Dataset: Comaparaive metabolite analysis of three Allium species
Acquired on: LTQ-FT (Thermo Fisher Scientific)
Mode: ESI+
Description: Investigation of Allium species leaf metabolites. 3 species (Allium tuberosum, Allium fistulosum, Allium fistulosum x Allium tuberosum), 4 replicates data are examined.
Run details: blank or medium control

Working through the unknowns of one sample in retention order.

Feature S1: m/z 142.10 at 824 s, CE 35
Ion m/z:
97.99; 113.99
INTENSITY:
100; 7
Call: Tentative composition C6H12N3O+. A better scan would help confirm this.

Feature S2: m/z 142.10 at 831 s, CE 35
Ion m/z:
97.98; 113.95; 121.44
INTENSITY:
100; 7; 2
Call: Tentative composition C6H12N3O+. A better scan would help confirm this.

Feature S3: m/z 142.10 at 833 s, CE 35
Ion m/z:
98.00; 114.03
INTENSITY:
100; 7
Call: Tentative composition C6H12N3O+. A better scan would help confirm this.
